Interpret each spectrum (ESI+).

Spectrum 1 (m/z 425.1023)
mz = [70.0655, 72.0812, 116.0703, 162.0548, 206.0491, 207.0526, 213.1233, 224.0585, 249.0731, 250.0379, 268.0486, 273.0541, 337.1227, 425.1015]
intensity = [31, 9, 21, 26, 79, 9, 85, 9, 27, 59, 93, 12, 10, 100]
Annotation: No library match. Tentative formulas, best first: C18H21N2O8S+, score 0.09. Small ions: 116.0703 C5H10NO2+, 72.0812 C4H10N+, 70.0655 C4H8N+. tR 105 s.

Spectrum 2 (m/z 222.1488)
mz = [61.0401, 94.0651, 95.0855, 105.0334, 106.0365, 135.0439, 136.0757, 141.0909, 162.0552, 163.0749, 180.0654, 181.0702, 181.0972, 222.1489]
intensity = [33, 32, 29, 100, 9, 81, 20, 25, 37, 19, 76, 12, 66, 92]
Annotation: Best ion formula, uncertain: C13H20NO2+. tR 106 s.
Peak formulas, by exact mass: 94.0651 C6H8N+ | 95.0855 C7H11+ | 105.0334 C7H5O+ | 135.0439 C8H7O2+ (C5H13N lost) | 136.0757 C8H10NO+ (C5H10O lost) | 141.0909 C8H13O2+ (C5H7N lost) | 163.0749 C10H11O2+ (C3H9N lost) | 222.1489 precursor

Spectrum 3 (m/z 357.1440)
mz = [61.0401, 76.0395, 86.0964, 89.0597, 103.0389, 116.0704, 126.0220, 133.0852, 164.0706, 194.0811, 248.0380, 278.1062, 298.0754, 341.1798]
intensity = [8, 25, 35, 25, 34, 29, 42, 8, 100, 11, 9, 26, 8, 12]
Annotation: Ion C19H21N2O5+, likely [M+H]+ of C19H20N2O5; structure open. tR 106 s.
Peak formulas, by exact mass: 76.0395 C2H6NO2+ | 86.0964 C5H12N+ | 103.0389 C4H7O3+ | 116.0704 C5H10NO2+ | 164.0706 C9H10NO2+ | 194.0811 C10H12NO3+ | 278.1062 C17H14N2O2+•

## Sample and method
Organism: Rattus norvegicus
Instrument: Q Exactive
Preparation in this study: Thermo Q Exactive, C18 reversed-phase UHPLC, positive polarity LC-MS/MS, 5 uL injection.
This injection: material: urine; method: C18 RP-UHPLC, Q Exactive, positive mode
Keywords: Urine, Plasma, metabolomics
Repository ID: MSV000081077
